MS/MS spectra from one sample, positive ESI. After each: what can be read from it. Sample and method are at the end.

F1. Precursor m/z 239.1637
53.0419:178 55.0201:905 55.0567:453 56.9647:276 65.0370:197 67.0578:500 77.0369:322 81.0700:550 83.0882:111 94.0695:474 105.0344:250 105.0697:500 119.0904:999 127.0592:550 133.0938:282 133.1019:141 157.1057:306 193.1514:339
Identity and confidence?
By mass alone: 133.1019 C10H13+, 105.0697 C8H9+, 81.0700 C6H9+. Elutes at 16.5 min.

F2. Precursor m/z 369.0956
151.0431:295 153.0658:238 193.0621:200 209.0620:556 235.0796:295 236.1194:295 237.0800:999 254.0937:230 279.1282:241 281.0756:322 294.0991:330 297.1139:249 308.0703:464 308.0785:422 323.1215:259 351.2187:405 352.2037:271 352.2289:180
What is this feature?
No confident match or formula. Elutes at 16.5 min.

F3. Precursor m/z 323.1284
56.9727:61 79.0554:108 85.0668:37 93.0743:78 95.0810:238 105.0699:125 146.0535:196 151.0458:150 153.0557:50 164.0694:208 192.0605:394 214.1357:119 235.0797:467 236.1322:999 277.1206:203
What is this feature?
By mass alone: 153.0557 C8H9O3+, 105.0699 C8H9+, 79.0554 C6H7+. Elutes at 16.5 min.

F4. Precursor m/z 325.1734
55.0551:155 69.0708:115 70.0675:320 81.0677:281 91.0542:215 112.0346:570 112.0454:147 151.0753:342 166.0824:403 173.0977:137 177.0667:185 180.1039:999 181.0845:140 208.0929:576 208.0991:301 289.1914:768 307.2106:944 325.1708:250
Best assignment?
By mass alone: 91.0542 C7H7+, 69.0708 C5H9+, 55.0551 C4H7+. Elutes at 16.5 min.

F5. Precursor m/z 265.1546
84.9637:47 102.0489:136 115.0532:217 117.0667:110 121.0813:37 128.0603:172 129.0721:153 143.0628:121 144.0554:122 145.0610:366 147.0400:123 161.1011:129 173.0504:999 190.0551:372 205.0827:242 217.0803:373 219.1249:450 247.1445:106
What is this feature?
Losses from the precursor: H2O to 247.1445. Elutes at 16.5 min.

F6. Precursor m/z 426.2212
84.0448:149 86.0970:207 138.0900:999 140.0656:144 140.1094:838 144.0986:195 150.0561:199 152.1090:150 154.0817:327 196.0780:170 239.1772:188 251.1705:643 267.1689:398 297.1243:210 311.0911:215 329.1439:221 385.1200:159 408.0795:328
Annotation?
By mass alone: 86.0970 C5H12N+, 84.0448 C4H6NO+. Elutes at 16.5 min.

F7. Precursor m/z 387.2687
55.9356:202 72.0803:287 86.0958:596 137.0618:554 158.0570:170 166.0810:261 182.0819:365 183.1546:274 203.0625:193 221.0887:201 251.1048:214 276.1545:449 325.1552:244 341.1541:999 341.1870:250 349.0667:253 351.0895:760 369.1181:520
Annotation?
Best ion formula, uncertain: C19H36N3O5+. The selected precursor is its M+1 isotope peak. Elutes at 16.6 min.

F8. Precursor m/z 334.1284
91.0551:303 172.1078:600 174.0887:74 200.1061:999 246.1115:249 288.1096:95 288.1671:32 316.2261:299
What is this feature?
By mass alone: 172.1078 C7H14N3O2+, 91.0551 C7H7+. Elutes at 16.6 min.

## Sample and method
Source given for the study: vinegar
MS platform: Agilent 5977B,  TripleTOF5600
This injection: material: commercial vinegar
Study: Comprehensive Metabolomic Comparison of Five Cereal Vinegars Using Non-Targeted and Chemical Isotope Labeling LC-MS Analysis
Tags: GC-MS, LC-MS
MassIVE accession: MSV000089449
